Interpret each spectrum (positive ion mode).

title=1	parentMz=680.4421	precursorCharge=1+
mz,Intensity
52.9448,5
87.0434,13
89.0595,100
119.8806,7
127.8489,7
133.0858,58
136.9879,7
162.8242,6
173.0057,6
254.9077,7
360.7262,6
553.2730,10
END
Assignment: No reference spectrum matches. No confident formula. By mass alone: 133.0858 C6H13O3+, 89.0595 C4H9O2+, 87.0434 C4H7O2+. Commonly read as 133.0858 (polyethylene glycol unit), 89.0595 (polyethylene glycol unit), though other structures fit. Retention time: 448 s.

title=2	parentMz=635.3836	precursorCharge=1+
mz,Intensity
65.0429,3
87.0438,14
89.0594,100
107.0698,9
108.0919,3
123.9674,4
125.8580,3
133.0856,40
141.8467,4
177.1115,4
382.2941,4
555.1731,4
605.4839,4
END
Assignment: [M+H]+ of C28H58O15; best candidate, uncertain: HO-PEG14-OH, OCCOCCOCCOCCOCCOCCOCCOCCOCCOCCOCCOCCOCCOCCO. Class: Organooxygen compounds. Confidence 0.59. Retention time: 450 s.
Peaks: 87.0438 = C4H7O2+ | 89.0594 = C4H9O2+ | 107.0698 = C4H11O3+ | 133.0856 = C6H13O3+ | 177.1115 = C8H17O4+
Candidates for C28H58O15 [M+H]+, with the chance of each: HO-PEG14-OH, OCCOCCOCCOCCOCCOCCOCCOCCOCCOCCOCCOCCOCCOCCO 0.59 | other 0.41

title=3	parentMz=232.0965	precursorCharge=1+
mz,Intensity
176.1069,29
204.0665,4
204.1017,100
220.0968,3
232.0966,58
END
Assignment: Best ion formula, uncertain: C13H14NO3+. Confidence 0.54. Retention time: 453 s.
Peaks: 176.1069 = C11H14NO+ (loss of C2O2) | 204.1017 = C12H14NO2+ (loss of CO) | 232.0966 = C13H14NO3+ precursor

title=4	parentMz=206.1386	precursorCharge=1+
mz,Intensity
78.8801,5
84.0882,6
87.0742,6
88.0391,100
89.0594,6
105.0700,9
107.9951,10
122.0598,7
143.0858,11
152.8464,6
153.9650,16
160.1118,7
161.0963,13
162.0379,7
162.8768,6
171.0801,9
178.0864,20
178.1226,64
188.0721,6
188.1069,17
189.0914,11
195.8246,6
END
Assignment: Best ion formula, uncertain: C9H20NO4+. Retention time: 463 s.

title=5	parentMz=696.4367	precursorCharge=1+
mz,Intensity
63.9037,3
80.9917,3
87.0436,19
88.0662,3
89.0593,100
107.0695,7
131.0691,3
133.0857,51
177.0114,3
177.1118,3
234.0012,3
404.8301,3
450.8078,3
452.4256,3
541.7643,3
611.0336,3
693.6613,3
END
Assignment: [M+NH4]+ of C30H62O16, probably HO-PEG15-OH, OCCOCCOCCOCCOCCOCCOCCOCCOCCOCCOCCOCCOCCOCCOCCO. Class: Organooxygen compounds. Confidence 0.88. Retention time: 465 s.
Peaks: 87.0436 = C4H7O2+ | 89.0593 = C4H9O2+ | 107.0695 = C4H11O3+ | 133.0857 = C6H13O3+
Candidates for C30H62O16 [M+NH4]+, with the chance of each: HO-PEG15-OH, OCCOCCOCCOCCOCCOCCOCCOCCOCCOCCOCCOCCOCCOCCOCCO 0.88 | other 0.12

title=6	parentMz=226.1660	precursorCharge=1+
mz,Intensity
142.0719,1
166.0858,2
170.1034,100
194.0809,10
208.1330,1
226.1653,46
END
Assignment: [M+H]+ of C10H19N5O, probably Terbumeton, CCNc1nc(NC(C)(C)C)nc(OC)n1. Confidence 0.83. Retention time: 471 s.
Peaks: 170.1034 = C6H12N5O+ (loss of C4H8) | 226.1653 = C10H20N5O+ precursor
Candidates for C10H19N5O [M+H]+, with the chance of each: Terbumeton, CCNc1nc(NC(C)(C)C)nc(OC)n1 0.83 | secbumeton, CCNc1nc(NC(C)CC)nc(OC)n1 0.08 | other 0.09

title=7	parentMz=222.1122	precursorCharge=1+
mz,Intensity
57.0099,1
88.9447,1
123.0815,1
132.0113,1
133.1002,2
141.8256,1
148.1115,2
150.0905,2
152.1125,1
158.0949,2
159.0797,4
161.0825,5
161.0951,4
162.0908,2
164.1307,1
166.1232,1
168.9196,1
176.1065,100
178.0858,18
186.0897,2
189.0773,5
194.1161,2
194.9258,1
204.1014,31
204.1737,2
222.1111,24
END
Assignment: Likely formula C12H15NO3 ([M+H]+, ion C12H16NO3+). Confidence 0.87. Retention time: 473 s.
Peaks: 176.1065 = C11H14NO+ (loss of CH2O2) | 178.0858 = C10H12NO2+ (loss of C2H4O) | 204.1014 = C12H14NO2+ (loss of H2O) | 222.1111 = C12H16NO3+ precursor

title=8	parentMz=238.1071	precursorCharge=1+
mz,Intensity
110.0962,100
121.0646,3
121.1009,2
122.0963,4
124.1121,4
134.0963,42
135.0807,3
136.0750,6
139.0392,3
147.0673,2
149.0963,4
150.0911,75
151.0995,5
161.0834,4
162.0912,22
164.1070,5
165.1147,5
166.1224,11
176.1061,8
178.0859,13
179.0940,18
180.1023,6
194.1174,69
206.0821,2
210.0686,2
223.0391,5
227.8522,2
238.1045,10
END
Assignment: Likely formula C12H15NO4 ([M+H]+, ion C12H16NO4+). Confidence 0.75. Retention time: 479 s.
Peaks: 110.0962 = C7H12N+ (loss of C5H4O4) | 134.0963 = C9H12N+ (loss of C3H4O4) | 136.0750 = C8H10NO+ (loss of C4H6O3) | 149.0963 = C10H13O+ (loss of C2H3NO3) | 150.0911 = C9H12NO+ (loss of C3H4O3) | 162.0912 = C10H12NO+ (loss of C2H4O3) | 164.1070 = C10H14NO+ (loss of C2H2O3) | 166.1224 = C10H16NO+ (loss of C2O3) | 176.1061 = C11H14NO+ (loss of CH2O3) | 178.0859 = C10H12NO2+ (loss of C2H4O2) | 179.0940 = C10H13NO2+• | 180.1023 = C10H14NO2+ (loss of C2H2O2) | 194.1174 = C11H16NO2+ (loss of CO2) | 238.1045 = C12H16NO4+ precursor

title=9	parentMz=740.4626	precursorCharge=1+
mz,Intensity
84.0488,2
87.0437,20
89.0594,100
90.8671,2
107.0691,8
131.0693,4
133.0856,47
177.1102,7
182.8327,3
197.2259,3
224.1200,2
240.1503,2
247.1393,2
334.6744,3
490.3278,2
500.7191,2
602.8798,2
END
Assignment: [M+NH4]+ of C32H66O17, probably HO-PEG16-OH, OCCOCCOCCOCCOCCOCCOCCOCCOCCOCCOCCOCCOCCOCCOCCOCCO. Class: Organooxygen compounds. Confidence 0.83. Retention time: 481 s.
Peaks: 87.0437 = C4H7O2+ | 89.0594 = C4H9O2+ | 107.0691 = C4H11O3+ | 131.0693 = C6H11O3+ | 133.0856 = C6H13O3+
Candidates for C32H66O17 [M+NH4]+, with the chance of each: HO-PEG16-OH, OCCOCCOCCOCCOCCOCCOCCOCCOCCOCCOCCOCCOCCOCCOCCOCCO 0.83 | other 0.17

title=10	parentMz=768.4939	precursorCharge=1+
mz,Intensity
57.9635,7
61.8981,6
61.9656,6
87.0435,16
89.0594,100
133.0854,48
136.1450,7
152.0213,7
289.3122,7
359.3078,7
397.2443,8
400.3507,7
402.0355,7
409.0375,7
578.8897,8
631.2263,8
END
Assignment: Likely formula C34H70O17 ([M+NH4]+, ion C34H74NO17+). Class: Organooxygen compounds. Confidence 0.78. Retention time: 482 s.
Peaks: 87.0435 = C4H7O2+ | 89.0594 = C4H9O2+ | 133.0854 = C6H13O3+
Candidates for C34H70O17 [M+NH4]+, with the chance of each: CCOCCOCCOCCOCCOCCOCCOCCOCCOCCOCCOCCOCCOCCOCCOCCOCCO (in silico) 0.14 | other 0.86

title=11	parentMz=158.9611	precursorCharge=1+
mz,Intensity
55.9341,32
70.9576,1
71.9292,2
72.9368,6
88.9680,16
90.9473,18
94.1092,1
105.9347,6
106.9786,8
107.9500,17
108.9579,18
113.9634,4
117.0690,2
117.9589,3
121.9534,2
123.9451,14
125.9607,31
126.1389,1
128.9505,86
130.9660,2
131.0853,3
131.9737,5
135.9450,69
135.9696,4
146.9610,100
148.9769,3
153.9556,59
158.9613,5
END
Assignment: Reads as inorganic or metal-containing ion. Confidence 0.80. Retention time: 488 s.

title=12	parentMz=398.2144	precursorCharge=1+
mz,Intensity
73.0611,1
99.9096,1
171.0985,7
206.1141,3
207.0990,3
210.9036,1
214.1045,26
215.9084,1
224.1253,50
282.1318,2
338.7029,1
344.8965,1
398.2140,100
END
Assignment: Likely formula C18H33NO7 ([M+Na]+, ion C18H33NNaO7+). Confidence 0.84. Retention time: 491 s.
Peaks: 171.0985 = C7H16NaO3+ | 206.1141 = C10H17NNaO2+ (loss of C8H16O5) | 207.0990 = C10H16NaO3+ (loss of C8H17NO4) | 214.1045 = C8H17NNaO4+ (loss of C10H16O3) | 224.1253 = C10H19NNaO3+ (loss of C8H14O4) | 398.2140 = C18H33NNaO7+ precursor

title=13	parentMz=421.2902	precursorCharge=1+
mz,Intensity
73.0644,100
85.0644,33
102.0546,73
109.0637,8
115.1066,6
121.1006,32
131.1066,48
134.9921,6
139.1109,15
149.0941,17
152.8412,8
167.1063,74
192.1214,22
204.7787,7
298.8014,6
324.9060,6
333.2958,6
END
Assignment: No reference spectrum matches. Candidate ion formulas, none certain: C20H41N2O7+, score 0.51. Assuming C20H41N2O7+: assigned ions: 167.1063 C10H15O2+, 139.1109 C9H15O+, 134.9921 C3H3O6+, 131.1066 C7H15O2+, 121.1006 C9H13+, 109.0637 C7H9O+, 102.0546 C4H8NO2+, 85.0644 C5H9O+, 73.0644 C4H9O+. Retention time: 492 s.

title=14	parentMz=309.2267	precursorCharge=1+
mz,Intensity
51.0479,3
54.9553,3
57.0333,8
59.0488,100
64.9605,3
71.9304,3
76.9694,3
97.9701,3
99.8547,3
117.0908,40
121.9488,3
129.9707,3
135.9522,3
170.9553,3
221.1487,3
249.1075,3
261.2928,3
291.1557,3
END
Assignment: Tentatively PPG (5), CC(O)COC(C)COC(C)COC(C)COC(C)CO or a related isomer (C15H32O6, [M+H]+). A better scan would help confirm this. Confidence 0.69. Retention time: 493 s.
Peaks: 57.0333 = C3H5O+ | 59.0488 = C3H7O+ | 117.0908 = C6H13O2+ (loss of C9H20O4)
Candidates for C15H32O6 [M+H]+, with the chance of each: PPG (5), CC(O)COC(C)COC(C)COC(C)COC(C)CO 0.42 | CC(O)COC(C)COCC(C)OCC(C)OCC(C)O 0.06 | other 0.52

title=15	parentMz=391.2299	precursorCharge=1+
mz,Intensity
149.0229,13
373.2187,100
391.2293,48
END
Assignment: Best ion formula, uncertain: C17H36NaO8+. Confidence 0.57. Retention time: 494 s.
Peaks: 373.2187 = C17H34NaO7+ (loss of H2O) | 391.2293 = C17H36NaO8+ precursor

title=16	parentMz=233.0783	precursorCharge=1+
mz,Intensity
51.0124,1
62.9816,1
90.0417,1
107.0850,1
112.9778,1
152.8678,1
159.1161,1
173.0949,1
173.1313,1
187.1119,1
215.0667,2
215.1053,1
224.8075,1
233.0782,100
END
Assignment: Best ion formula, uncertain: C11H14NaO4+. A better scan would help confirm this. Retention time: 496 s.

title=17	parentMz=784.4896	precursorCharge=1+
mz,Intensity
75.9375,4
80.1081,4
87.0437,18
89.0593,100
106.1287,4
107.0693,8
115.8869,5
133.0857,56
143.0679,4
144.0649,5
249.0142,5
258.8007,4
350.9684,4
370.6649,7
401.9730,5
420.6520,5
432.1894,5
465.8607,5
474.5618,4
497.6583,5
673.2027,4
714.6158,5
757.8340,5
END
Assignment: [M+NH4]+ of C34H70O18, probably HO-PEG17-OH, OCCOCCOCCOCCOCCOCCOCCOCCOCCOCCOCCOCCOCCOCCOCCOCCOCCO. Class: Organooxygen compounds. Confidence 0.82. Retention time: 498 s.
Peaks: 87.0437 = C4H7O2+ | 89.0593 = C4H9O2+ | 107.0693 = C4H11O3+ | 133.0857 = C6H13O3+
Candidates for C34H70O18 [M+NH4]+, with the chance of each: HO-PEG17-OH, OCCOCCOCCOCCOCCOCCOCCOCCOCCOCCOCCOCCOCCOCCOCCOCCOCCO 0.82 | other 0.18

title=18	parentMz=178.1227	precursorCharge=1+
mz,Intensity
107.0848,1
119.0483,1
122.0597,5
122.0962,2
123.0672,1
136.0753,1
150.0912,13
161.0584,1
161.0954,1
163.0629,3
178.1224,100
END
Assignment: Likely formula C11H15NO ([M+H]+, ion C11H16NO+). Confidence 0.84. Retention time: 505 s.
Peaks: 107.0848 = C8H11+ (loss of C3H5NO) | 119.0483 = C8H7O+ (loss of C3H9N) | 122.0597 = C7H8NO+ (loss of C4H8) | 122.0962 = C8H12N+ (loss of C3H4O) | 136.0753 = C8H10NO+ (loss of C3H6) | 150.0912 = C9H12NO+ (loss of C2H4) | 161.0954 = C11H13O+ (loss of NH3) | 178.1224 = C11H16NO+ precursor

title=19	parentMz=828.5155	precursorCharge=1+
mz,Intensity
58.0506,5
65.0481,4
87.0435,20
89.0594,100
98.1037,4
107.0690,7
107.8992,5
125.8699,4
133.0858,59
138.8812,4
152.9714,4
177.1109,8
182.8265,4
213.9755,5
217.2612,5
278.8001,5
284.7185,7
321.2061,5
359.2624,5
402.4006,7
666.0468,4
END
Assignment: Best ion formula, uncertain: C36H78NO19+. This ion alone may not settle the call. Confidence 0.62. Retention time: 511 s.
Peaks: 87.0435 = C4H7O2+ | 89.0594 = C4H9O2+ | 133.0858 = C6H13O3+ | 177.1109 = C8H17O4+ | 321.2061 = C19H29O4+

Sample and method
Instrument: Q Exactive
Sample metadata: run type: blank
Study: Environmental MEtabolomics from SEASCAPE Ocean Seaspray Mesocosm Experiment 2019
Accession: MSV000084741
